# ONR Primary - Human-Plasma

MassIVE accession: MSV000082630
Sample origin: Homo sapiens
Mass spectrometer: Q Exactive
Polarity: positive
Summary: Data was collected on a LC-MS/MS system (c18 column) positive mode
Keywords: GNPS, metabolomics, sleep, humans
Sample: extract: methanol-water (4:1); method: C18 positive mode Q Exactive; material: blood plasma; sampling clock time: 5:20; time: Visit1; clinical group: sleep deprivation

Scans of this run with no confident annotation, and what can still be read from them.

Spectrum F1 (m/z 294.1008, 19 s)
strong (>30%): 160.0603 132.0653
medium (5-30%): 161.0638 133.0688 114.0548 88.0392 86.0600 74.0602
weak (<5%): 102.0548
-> [M+H]+ of C10H16N2O8, probably EDTA, O=C(O)CN(CCN(CC(=O)O)CC(=O)O)CC(=O)O. What was isolated is the M+1 isotope of that ion. (p = 0.88)

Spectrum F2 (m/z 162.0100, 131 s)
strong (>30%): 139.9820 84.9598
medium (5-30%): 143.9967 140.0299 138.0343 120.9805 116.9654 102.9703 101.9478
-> Reads as inorganic or metal-containing ion. (p = 0.80)

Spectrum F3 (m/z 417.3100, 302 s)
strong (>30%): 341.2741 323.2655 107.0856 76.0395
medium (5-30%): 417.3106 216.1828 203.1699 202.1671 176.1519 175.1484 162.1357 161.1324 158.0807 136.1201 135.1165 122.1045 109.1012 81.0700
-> Low-mass fragments fit 161.1324 C12H17+, 158.0807 C7H12NO3+, 135.1165 C10H15+, 109.1012 C8H13+, 107.0856 C8H11+, 81.0700 C6H9+, 76.0395 C2H6NO2+.

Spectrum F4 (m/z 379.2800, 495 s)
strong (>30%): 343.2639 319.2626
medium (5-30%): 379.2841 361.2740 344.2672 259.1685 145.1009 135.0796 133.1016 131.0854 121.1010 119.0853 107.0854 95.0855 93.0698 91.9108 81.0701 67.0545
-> Low-mass fragments fit 145.1009 C11H13+, 133.1016 C10H13+, 131.0854 C10H11+, 121.1010 C9H13+, 119.0853 C9H11+, 107.0854 C8H11+, 95.0855 C7H11+, 93.0698 C7H9+, 81.0701 C6H9+, 67.0545 C5H7+.

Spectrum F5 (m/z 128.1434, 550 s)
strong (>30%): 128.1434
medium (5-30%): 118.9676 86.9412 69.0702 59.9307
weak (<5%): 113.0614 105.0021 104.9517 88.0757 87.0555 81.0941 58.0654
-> Ion formula C8H18N+; adduct and structure open.
